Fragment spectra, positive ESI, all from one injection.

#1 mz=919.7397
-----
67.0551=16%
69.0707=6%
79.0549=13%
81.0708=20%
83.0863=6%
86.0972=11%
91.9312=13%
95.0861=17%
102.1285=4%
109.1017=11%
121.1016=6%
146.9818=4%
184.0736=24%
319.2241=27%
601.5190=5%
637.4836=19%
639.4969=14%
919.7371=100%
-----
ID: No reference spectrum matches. No formula scored well. Low-mass fragments fit 121.1016 C9H13+, 109.1017 C8H13+, 102.1285 C6H16N+, 95.0861 C7H11+, 86.0972 C5H12N+, 83.0863 C6H11+, 81.0708 C6H9+, 79.0549 C6H7+, 69.0707 C5H9+, 67.0551 C5H7+. tR 15.1 min.

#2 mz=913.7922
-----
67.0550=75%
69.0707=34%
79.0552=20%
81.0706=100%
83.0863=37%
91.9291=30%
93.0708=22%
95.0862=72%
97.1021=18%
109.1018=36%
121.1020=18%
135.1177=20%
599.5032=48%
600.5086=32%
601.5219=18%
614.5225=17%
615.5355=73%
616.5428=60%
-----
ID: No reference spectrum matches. No formula scored well. Low-mass fragments fit 135.1177 C10H15+, 121.1020 C9H13+, 109.1018 C8H13+, 97.1021 C7H13+, 95.0862 C7H11+, 93.0708 C7H9+, 83.0863 C6H11+, 81.0706 C6H9+, 79.0552 C6H7+, 69.0707 C5H9+, 67.0550 C5H7+. tR 16.4 min.

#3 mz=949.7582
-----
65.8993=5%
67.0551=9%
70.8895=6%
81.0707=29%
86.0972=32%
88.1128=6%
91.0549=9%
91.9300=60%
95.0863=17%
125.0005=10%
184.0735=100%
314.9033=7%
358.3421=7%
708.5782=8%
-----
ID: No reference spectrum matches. No formula scored well. Low-mass fragments fit 95.0863 C7H11+, 91.0549 C7H7+, 88.1128 C5H14N+, 86.0972 C5H12N+, 81.0707 C6H9+, 67.0551 C5H7+. tR 14.3 min.

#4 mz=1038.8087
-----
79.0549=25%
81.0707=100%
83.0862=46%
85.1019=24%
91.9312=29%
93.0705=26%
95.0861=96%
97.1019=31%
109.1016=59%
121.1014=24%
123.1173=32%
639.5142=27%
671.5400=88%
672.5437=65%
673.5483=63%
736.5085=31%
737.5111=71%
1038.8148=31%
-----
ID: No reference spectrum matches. No formula scored well. Low-mass fragments fit 123.1173 C9H15+, 109.1016 C8H13+, 97.1019 C7H13+, 95.0861 C7H11+, 93.0705 C7H9+, 85.1019 C6H13+, 83.0862 C6H11+, 81.0707 C6H9+, 79.0549 C6H7+. tR 15.9 min.

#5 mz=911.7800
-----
67.0551=73% [C5H7+]
69.0707=30% [C5H9+]
79.0550=34% [C6H7+]
81.0707=100% [C6H9+]
83.0863=23% [C6H11+]
91.0550=13% [C7H7+]
91.9277=14%
91.9339=33%
93.0705=41% [C7H9+]
95.0861=85% [C7H11+]
107.0858=30% [C8H11+]
109.1017=32% [C8H13+]
121.1017=12% [C9H13+]
135.1175=11% [C10H15+]
599.5016=25%
613.5224=60%
614.5260=46%
615.5372=11%
-----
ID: Tentative composition C57H103N2O6+. This ion alone may not settle the call. Confidence 0.83. tR 16.1 min.

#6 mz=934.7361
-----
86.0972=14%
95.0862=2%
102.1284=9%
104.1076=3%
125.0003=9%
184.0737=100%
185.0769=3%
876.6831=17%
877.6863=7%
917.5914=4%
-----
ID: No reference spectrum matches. No formula scored well. Low-mass fragments fit 102.1284 C6H16N+, 86.0972 C5H12N+. tR 14.4 min.

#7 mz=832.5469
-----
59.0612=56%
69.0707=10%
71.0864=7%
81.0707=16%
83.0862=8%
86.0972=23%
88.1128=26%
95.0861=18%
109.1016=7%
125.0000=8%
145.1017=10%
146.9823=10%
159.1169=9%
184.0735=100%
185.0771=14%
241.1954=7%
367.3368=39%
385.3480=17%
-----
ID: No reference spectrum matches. No formula scored well. Low-mass fragments fit 145.1017 C11H13+, 109.1016 C8H13+, 95.0861 C7H11+, 88.1128 C5H14N+, 86.0972 C5H12N+, 83.0862 C6H11+, 81.0707 C6H9+, 71.0864 C5H11+, 69.0707 C5H9+, 59.0612 C2H7N2+. tR 15.0 min.

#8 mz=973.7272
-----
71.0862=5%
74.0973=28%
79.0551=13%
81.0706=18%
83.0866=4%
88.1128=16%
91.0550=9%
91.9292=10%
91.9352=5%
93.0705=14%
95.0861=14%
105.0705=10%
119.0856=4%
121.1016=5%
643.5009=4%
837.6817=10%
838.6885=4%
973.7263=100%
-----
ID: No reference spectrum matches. No formula scored well. Low-mass fragments fit 121.1016 C9H13+, 105.0705 C8H9+, 95.0861 C7H11+, 93.0705 C7H9+, 91.0550 C7H7+, 88.1128 C5H14N+, 83.0866 C6H11+, 81.0706 C6H9+, 79.0551 C6H7+, 74.0973 C4H12N+, 71.0862 C5H11+. Possible markers: 91.0550 (benzyl or tropylium). tR 15.5 min.

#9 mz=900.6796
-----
86.0971=19% [C5H12N+]
125.0001=11% [C2H6O4P+]
184.0735=100%
185.0770=3%
900.6857=8% [C54H95NO7P+ precursor]
-----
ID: Tentative composition C54H95NO7P+. This scan alone may not settle the call. Confidence 0.85. tR 13.9 min.

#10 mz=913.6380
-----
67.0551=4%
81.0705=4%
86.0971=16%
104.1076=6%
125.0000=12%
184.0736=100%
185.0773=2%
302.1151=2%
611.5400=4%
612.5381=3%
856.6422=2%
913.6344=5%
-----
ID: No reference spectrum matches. No formula scored well. Low-mass fragments fit 104.1076 C5H14NO+, 86.0971 C5H12N+. tR 13.6 min.

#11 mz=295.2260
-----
67.0551=52% [C5H7+]
69.0706=36% [C5H9+]
71.0863=45% [C5H11+]
79.0550=40% [C6H7+]
81.0343=42% [C5H5O+]
81.0706=57% [C6H9+]
93.0705=67% [C7H9+]
95.0497=25% [C6H7O+]
95.0861=37% [C7H11+]
99.0812=33% [C6H11O+]
107.0861=41% [C8H11+]
109.1018=23% [C8H13+]
121.1016=41% [C9H13+]
133.1015=24% [C10H13+]
135.1171=35% [C10H15+]
151.1120=54% [C10H15O+]
179.1432=81% [C12H19O+]
277.2163=100% [C18H29O2+ loss of H2O]
-----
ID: C18H31O3+; most likely C18H30O3 as [M+H]+. No structure assigned. Likely class: Fatty Acyls. Confidence 0.99. tR 15.2 min.

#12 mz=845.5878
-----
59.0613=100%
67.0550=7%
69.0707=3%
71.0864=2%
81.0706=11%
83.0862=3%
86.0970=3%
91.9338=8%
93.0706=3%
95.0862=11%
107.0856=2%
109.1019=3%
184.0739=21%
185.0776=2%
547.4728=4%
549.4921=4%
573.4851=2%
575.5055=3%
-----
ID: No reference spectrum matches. No formula scored well. Low-mass fragments fit 95.0862 C7H11+, 81.0706 C6H9+, 67.0550 C5H7+, 59.0613 C2H7N2+. tR 16.6 min.

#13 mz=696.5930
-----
59.0613=20%
81.0707=20% [C6H9+]
83.0863=8% [C6H11+]
93.0705=7% [C7H9+]
95.0862=18% [C7H11+]
109.1017=19% [C8H13+]
121.1015=9% [C9H13+]
123.1170=9% [C9H15+]
133.1015=7% [C10H13+]
135.1170=15% [C10H15+]
147.1171=26% [C11H15+]
149.1329=11% [C11H17+]
161.1325=21% [C12H17+]
175.1488=12% [C13H19+]
215.1796=8% [C16H23+]
293.2115=22% [C18H29O3+]
369.3520=100% [C27H45+]
370.3561=16%
-----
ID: C45H78NO4+; most likely C45H74O4 as [M+NH4]+. No structure assigned. Confidence 0.87. tR 14.5 min.

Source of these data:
Species: Homo sapiens
Mass spectrometer: Q-Exactive
Preparation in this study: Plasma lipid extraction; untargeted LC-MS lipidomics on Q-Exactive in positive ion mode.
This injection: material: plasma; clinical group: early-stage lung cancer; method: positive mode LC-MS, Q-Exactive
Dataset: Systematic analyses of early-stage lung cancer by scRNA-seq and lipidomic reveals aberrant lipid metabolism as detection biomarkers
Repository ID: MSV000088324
